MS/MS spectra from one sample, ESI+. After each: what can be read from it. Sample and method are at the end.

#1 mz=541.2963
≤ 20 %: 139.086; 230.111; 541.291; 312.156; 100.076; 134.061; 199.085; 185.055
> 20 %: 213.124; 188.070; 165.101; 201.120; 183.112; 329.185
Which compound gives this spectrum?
Fragments with one fitting formula: 100.076 C5H10NO+. tR 2.5 min.

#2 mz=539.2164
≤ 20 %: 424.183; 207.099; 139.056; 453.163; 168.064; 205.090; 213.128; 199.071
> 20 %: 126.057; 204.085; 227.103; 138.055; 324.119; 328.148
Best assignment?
Fragments with one fitting formula: 138.055 C7H8NO2+. tR 2.6 min.

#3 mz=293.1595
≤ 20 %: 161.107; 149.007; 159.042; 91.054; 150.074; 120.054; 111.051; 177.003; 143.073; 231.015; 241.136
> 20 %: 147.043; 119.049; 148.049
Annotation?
Fragments with one fitting formula: 161.107 C10H13N2+, 91.054 C7H7+. tR 2.9 min.

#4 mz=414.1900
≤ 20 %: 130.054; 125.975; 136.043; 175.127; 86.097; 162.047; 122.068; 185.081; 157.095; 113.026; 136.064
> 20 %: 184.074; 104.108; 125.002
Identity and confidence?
Fragments with one fitting formula: 104.108 C5H14NO+, 86.097 C5H12N+. tR 3.0 min.

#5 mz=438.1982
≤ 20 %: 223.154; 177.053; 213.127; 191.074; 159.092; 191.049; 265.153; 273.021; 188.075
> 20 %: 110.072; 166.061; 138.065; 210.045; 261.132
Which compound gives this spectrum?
Fragments with one fitting formula: 159.092 C10H11N2+. tR 3.0 min.

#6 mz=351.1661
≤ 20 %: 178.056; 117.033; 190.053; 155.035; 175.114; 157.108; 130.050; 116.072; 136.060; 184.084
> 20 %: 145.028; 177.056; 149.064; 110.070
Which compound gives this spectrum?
Ion C16H23N4O5+, likely [M+H]+ of C16H22N4O5; structure open. tR 3.0 min.

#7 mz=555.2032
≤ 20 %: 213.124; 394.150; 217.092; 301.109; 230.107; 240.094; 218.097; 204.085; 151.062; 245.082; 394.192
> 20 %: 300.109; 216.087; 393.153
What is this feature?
Neutral losses: C6H10O5 to 393.153. tR 3.1 min.

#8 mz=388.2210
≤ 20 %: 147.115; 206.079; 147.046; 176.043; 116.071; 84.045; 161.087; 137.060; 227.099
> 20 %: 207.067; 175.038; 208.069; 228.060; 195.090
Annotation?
Fragments with one fitting formula: 137.060 C8H9O2+, 116.071 C5H10NO2+. tR 3.3 min.

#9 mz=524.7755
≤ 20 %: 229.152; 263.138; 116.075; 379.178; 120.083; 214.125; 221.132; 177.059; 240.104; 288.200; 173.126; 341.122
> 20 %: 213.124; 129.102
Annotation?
Fragments with one fitting formula: 129.102 C6H13N2O+. tR 3.8 min.

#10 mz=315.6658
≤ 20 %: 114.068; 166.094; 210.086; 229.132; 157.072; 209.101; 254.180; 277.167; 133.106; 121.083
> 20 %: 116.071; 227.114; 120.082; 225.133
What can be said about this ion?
No annotation. tR 3.8 min.

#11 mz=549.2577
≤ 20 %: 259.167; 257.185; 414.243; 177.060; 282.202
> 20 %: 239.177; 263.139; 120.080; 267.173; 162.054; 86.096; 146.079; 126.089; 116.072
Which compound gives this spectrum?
Fragments with one fitting formula: 120.080 C8H10N+, 86.096 C5H12N+. tR 4.0 min.

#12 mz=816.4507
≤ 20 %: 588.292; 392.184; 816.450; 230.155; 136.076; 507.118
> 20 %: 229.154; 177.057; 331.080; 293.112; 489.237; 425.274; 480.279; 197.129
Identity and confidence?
Fragments with one fitting formula: 136.076 C8H10NO+. tR 4.2 min.

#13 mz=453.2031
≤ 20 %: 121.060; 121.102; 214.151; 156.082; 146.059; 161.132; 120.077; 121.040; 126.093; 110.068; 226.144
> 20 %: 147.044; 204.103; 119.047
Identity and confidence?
Ion formula probably C25H29N2O6+. tR 4.3 min.
Peak formulas, by exact mass: 226.144: C12H20NO3+ | 204.103: C12H14NO2+ | 161.132: C12H17+ | 147.044: C9H7O2+ | 121.060: C3H9N2O3+ | 121.040: C6H5N2O+

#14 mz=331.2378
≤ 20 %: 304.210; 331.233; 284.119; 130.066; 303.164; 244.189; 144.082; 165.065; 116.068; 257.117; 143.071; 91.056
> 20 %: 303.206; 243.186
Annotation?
Ion C20H31N2O2+, likely [M+H]+ of C20H30N2O2; structure open. tR 4.3 min.
Peak formulas, by exact mass: 303.206: C18H27N2O2+ loss of C2H4 | 243.186: C16H23N2+ loss of C4H8O2 | 165.065: C8H9N2O2+ loss of C12H22 | 130.066: C9H8N+

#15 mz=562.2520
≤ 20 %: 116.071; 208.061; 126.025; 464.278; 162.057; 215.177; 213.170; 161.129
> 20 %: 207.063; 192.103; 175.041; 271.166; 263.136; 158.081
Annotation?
Ion formula probably C26H36N5O9+. This spectrum alone may not be enough to confirm it. tR 4.3 min.
Peak formulas, by exact mass: 271.166: C13H23N2O4+ | 213.170: C10H21N4O+ | 207.063: C9H9N3O3+• | 192.103: C11H14NO2+ | 161.129: C7H17N2O2+ | 158.081: C7H12NO3+ | 116.071: C5H10NO2+

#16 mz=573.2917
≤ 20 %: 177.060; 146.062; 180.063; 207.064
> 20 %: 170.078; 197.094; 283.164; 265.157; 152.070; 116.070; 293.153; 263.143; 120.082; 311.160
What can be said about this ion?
Fragments with one fitting formula: 116.070 C5H10NO2+. tR 4.5 min.

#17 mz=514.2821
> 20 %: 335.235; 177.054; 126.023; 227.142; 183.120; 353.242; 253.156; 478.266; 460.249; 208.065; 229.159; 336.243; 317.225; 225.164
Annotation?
Ion C26H44NO7S+, likely [M+H]+ of C26H43NO7S; structure open. Likely class: Steroids and steroid derivatives. tR 4.5 min.
Peak formulas, by exact mass: 460.249: C23H40O7S+• | 335.235: C24H31O+ loss of C2H13NO6S | 317.225: C24H29+ loss of C2H15NO7S | 229.159: C16H21O+ | 227.142: C16H19O+ | 225.164: C17H21+ | 183.120: C11H19S+ | 177.054: C10H9O3+
Chance of each structure for C26H43NO7S [M+H]+: 7-oxo-taurodeoxycholate, CC(CCC(=O)NCCS(=O)(=O)O)C1CCC2C3C(=O)CC4CC(O)CCC4(C)C3CC(O)C12C 0.41 | CC(CCC(=O)NCCS(=O)(=O)O)C1CCC23C4C(CC(O)C12C)C1(C)CCC(O)CC1CC43O 0.03 | something else 0.56

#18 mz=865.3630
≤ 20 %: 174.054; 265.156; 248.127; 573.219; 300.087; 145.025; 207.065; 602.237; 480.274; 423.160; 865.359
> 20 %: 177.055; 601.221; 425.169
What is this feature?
Ion C47H53N4O12+, likely [M+H]+ of C47H52N4O12; structure open. A better scan would help confirm this. tR 4.5 min.
Peak formulas, by exact mass: 865.359: precursor | 573.219: C27H33N4O10+ | 480.274: C29H38NO5+ | 425.169: C23H25N2O6+ | 300.087: C16H14NO5+ | 265.156: C14H21N2O3+ | 207.065: C11H11O4+ | 177.055: C10H9O3+ | 174.054: C8H6N4O+•

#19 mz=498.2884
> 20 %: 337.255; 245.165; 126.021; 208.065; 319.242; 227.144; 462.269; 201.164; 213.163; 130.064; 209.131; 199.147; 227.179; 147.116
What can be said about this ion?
Likely Taurocholic acid, CC(CCC(=O)NCCS(=O)(=O)O)C1CCC2C3C(O)CC4CC(O)CCC4(C)C3CC(O)C12C or a close isomer (C26H45NO7S, [M+H-H2O]+). tR 4.5 min.
Peak formulas, by exact mass: 462.269: C26H40NO4S+ loss of 2 H2O | 337.255: C21H37OS+ loss of C5H7NO5 | 319.242: C24H31+ loss of C2H13NO6S | 227.179: C17H23+ | 213.163: C16H21+ | 201.164: C15H21+ | 130.064: C9H8N+ | 126.021: C2H8NO3S+

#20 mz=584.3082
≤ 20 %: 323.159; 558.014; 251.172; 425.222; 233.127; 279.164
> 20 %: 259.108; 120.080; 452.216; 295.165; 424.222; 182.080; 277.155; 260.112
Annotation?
Fragments with one fitting formula: 120.080 C8H10N+. tR 4.6 min.

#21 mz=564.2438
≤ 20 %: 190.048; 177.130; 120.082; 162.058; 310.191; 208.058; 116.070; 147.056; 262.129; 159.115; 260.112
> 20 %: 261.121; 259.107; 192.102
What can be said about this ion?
Fragments with one fitting formula: 116.070 C5H10NO2+. tR 4.6 min.

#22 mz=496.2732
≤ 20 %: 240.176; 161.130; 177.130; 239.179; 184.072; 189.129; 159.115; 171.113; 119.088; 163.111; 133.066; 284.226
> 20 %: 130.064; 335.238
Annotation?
The ion is C26H42NO6S+. A better scan would help confirm this. tR 4.6 min.
Peak formulas, by exact mass: 335.238: C24H31O+ loss of C2H11NO5S | 239.179: C18H23+ | 177.130: C9H21OS+ | 163.111: C11H15O+ | 130.064: C9H8N+

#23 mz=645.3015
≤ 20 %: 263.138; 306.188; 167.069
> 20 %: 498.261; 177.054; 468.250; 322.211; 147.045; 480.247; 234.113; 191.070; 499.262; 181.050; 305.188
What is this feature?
Not annotated. tR 4.8 min.

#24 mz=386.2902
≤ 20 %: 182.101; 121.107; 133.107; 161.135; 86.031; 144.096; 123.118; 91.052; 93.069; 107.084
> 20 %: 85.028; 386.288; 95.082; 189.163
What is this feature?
Ion formula probably C21H40NO5+. tR 5.0 min.

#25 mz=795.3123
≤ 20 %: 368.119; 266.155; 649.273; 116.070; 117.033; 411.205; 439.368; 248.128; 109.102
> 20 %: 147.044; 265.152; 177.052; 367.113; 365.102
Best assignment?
Ion formula probably C44H47N2O12+. A better scan would help confirm this. tR 5.1 min.
Peak formulas, by exact mass: 411.205: C27H27N2O2+ | 368.119: C13H22NO11+ | 365.102: C21H17O6+ | 248.128: C14H18NO3+ | 147.044: C9H7O2+ | 117.033: C8H5O+ | 116.070: C5H10NO2+ | 109.102: C8H13+

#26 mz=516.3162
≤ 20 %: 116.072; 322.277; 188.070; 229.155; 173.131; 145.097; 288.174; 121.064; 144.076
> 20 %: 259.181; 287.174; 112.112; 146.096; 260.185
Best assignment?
Fragments with one fitting formula: 146.096 C10H12N+, 145.097 C6H13N2O2+, 144.076 C5H10N3O2+, 112.112 C7H14N+. tR 5.1 min.

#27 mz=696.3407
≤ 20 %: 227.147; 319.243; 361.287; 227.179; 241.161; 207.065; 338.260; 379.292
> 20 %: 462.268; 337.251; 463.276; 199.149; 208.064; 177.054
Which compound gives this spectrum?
Unassigned. tR 5.4 min.

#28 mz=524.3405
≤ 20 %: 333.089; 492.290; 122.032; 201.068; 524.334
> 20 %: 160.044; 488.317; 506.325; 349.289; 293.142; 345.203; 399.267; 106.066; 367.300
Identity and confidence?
Unassigned. tR 5.4 min.

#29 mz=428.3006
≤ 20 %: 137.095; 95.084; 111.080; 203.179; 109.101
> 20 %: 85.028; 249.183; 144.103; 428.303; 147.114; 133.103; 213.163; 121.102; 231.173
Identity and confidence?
The ion is C23H42NO6+. A better scan would help confirm this. tR 5.4 min.
Peak formulas, by exact mass: 428.303: precursor | 231.173: C16H23O+ loss of C7H19NO5 | 203.179: C15H23+ | 137.095: C9H13O+ | 121.102: C9H13+ | 111.080: C7H11O+ | 109.101: C8H13+ | 85.028: C4H5O2+

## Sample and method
Organism: Mus musculus
Acquired on: maXis
Preparation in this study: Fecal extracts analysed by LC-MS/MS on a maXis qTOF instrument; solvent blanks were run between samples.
Sample metadata: treatment: antibiotics (ampicillin, vancomycin, neomycin, metronidazole) and bile acid gavage; time: 48 hours; material: feces; method: maXis qTOF, LC-MS/MS
Study: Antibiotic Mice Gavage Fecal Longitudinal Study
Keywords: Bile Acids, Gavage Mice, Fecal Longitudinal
